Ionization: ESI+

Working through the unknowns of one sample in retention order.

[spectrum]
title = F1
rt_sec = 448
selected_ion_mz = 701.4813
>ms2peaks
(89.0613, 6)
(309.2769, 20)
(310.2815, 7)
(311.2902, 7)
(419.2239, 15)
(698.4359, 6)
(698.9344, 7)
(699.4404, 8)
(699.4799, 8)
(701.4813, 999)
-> Tentative composition C36H70NaO11+. This scan alone may not settle the call.

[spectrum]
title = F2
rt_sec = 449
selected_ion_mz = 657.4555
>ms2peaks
(89.0595, 7)
(215.1258, 8) C9H20NaO4+
(309.2796, 21) C20H37O2+
(310.2853, 8)
(311.2934, 7) C20H39O2+
(375.1990, 7)
(655.4283, 8)
(657.4549, 999) C34H66NaO10+ (precursor)
-> [M+Na]+ of C34H66O10; a weak lead is CCCCCCCCC=CCCCCCCCC(=O)OCCOCCOCCOCCOCCOCCOCCOCCO or something close to it. (p = 0.69).
Possible structures for C34H66O10 [M+Na]+ (probability): CCCCCCCCC=CCCCCCCCC(=O)OCCOCCOCCOCCOCCOCCOCCOCCO 69%; other 31%

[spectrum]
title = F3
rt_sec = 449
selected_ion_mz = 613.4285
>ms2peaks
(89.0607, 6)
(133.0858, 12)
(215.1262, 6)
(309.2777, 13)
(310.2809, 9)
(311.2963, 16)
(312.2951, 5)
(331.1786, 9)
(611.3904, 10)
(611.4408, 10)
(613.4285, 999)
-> Tentative composition C32H62NaO9+. This scan alone may not settle the call.

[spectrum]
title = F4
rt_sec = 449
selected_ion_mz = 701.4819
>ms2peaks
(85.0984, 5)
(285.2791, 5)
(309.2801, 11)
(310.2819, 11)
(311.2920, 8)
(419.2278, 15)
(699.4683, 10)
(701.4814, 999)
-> [M+Na]+ of C36H70O11; a weak lead is CCCCCCCCC=CCCCCCCCC(=O)OCCOCCOCCOCCOCCOCCOCCOCCOCCO or something close to it.

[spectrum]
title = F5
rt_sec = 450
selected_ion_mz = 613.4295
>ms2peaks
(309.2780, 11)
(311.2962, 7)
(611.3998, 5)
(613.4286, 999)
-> Tentative composition C32H62NaO9+. This scan alone may not settle the call.

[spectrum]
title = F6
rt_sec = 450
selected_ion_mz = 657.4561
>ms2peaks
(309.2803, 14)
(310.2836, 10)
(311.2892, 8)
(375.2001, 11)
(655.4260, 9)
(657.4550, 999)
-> Tentative composition C34H66NaO10+. This scan alone may not settle the call.

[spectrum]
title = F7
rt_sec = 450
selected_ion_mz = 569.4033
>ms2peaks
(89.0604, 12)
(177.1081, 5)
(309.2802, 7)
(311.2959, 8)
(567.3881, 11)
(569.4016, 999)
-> Tentative composition C30H58NaO8+. This scan alone may not settle the call.

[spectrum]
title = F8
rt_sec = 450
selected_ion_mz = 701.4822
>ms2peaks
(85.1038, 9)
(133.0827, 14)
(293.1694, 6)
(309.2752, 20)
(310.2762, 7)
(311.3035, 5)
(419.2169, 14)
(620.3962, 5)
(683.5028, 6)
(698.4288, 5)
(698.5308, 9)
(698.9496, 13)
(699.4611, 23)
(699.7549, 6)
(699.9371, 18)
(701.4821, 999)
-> Tentative composition C36H70NaO11+. This scan alone may not settle the call.

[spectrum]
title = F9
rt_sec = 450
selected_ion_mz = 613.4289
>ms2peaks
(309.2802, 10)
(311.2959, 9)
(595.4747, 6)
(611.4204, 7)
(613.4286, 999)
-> Composition C32H62NaO9+; not identified further. This scan alone may not settle the call.

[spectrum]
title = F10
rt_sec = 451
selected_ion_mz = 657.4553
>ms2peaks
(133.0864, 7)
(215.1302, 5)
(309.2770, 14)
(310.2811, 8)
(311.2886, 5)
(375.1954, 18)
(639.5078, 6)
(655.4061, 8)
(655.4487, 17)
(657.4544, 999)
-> Tentative composition C34H66NaO10+. This scan alone may not settle the call.

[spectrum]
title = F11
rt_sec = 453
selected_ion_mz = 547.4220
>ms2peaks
(89.0597, 41)
(133.0846, 30)
(309.2785, 999) C20H37O2+
(310.2814, 179)
(311.2913, 41)
(544.4271, 59)
(545.4226, 36)
(547.4240, 26) C30H59O8+ (precursor)
-> [M+H]+ of C30H58O8; a weak lead is CCCCCCCCC=CCCCCCCCC(=O)OCCOCCOCCOCCOCCOCCO or something close to it. Likely class: Fatty Acyls. (p = 0.54).
Possible structures for C30H58O8 [M+H]+ (probability): CCCCCCCCC=CCCCCCCCC(=O)OCCOCCOCCOCCOCCOCCO 54%; other 46%

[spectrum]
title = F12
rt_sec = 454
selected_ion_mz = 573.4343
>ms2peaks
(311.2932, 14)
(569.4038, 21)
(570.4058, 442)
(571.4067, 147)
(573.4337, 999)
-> Tentative composition C32H61O8+. This scan alone may not settle the call.

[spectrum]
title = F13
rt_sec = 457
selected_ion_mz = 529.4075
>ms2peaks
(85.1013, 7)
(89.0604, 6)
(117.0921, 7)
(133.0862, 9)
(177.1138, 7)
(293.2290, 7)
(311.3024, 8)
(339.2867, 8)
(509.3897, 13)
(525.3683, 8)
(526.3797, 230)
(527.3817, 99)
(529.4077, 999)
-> Tentative composition C28H58NaO7+. Another ion of the same compound would help confirm this.

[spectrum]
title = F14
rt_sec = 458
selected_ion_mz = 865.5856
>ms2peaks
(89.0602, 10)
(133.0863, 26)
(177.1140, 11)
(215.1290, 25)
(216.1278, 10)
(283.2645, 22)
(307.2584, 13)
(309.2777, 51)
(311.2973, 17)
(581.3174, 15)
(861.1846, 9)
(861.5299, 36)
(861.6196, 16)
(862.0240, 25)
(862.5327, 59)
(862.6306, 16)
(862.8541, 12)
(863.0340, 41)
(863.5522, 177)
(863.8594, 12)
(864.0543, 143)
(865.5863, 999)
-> By mass alone: 133.0863 C6H13O3+, 89.0602 C4H9O2+.

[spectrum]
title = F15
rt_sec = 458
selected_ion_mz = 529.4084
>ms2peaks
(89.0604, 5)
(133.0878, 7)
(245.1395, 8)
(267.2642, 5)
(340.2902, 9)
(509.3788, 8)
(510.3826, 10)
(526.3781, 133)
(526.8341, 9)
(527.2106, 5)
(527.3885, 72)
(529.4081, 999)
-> Tentative composition C28H58NaO7+. Another ion of the same compound would help confirm this.

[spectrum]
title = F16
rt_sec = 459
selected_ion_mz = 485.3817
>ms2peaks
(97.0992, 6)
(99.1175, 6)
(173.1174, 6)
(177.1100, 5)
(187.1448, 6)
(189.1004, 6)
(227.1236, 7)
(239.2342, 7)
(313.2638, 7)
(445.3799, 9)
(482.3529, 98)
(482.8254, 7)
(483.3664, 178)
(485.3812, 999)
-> Tentative composition C26H54NaO6+. This scan alone may not settle the call.

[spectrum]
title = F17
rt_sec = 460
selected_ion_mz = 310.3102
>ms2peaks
(83.0864, 87)
(85.1017, 48) C6H13+
(86.0588, 78)
(97.1010, 125) C7H13+
(109.0994, 48)
(111.1163, 50) C8H15+
(121.1027, 58)
(123.1167, 41) C9H15+
(125.0950, 144) C8H13O+
(128.1021, 50)
(135.1157, 104) C10H15+
(139.1108, 72) C9H15O+
(139.1567, 42)
(144.0849, 45)
(146.0611, 42)
(198.1823, 56)
(256.2576, 42)
(275.2736, 72) C20H35+
(276.2762, 41)
(293.2829, 305) C20H37O+
(294.2812, 60)
(310.3109, 999) C20H40NO+ (precursor)
-> A weak lead: FA 20:1 amide, C20H39NO, [M+H]+. (p = 0.58)

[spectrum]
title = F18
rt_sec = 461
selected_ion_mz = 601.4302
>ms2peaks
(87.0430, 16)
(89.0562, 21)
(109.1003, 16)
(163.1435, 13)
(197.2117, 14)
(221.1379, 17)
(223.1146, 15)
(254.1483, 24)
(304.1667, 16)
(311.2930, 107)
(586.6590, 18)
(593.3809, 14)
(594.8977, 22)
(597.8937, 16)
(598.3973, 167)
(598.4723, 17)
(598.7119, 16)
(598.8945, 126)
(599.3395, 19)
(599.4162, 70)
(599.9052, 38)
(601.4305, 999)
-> By mass alone: 163.1435 C7H19N2O2+, 109.1003 C8H13+.

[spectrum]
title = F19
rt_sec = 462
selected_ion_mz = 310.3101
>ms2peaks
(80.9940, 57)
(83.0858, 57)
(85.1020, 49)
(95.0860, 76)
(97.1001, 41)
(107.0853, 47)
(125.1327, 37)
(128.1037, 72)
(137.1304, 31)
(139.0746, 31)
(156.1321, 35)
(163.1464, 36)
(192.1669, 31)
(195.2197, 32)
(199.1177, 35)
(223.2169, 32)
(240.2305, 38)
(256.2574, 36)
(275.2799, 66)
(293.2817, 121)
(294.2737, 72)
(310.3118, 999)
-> By mass alone: 125.1327 C9H17+, 107.0853 C8H11+, 95.0860 C7H11+, 83.0858 C6H11+.

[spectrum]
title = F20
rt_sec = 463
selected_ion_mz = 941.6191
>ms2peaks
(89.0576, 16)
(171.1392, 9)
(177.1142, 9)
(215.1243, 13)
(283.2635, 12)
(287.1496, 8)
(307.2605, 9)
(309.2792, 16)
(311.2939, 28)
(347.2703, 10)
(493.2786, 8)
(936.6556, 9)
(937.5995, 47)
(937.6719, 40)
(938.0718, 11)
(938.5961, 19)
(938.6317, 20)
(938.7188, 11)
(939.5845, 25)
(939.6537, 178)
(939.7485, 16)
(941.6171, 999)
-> Tentative composition C46H94KO16+. Another ion of the same compound would help confirm this.

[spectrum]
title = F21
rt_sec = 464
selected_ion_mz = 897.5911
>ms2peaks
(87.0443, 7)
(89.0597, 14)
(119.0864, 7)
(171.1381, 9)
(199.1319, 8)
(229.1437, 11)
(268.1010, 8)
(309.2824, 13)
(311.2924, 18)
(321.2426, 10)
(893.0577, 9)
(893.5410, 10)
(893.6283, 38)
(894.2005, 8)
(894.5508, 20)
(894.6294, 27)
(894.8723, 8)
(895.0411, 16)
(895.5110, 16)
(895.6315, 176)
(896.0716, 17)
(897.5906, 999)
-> By mass alone: 171.1381 C10H19O2+, 89.0597 C4H9O2+.

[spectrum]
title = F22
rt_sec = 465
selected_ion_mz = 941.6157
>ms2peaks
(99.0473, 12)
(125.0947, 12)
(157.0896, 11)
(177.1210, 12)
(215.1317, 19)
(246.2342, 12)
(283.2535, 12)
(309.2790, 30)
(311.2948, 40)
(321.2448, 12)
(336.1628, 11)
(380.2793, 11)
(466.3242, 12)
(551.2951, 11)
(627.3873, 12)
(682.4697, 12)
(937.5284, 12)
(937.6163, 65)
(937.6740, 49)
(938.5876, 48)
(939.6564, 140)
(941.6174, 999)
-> Tentative composition C46H94KO16+. Another ion of the same compound would help confirm this.
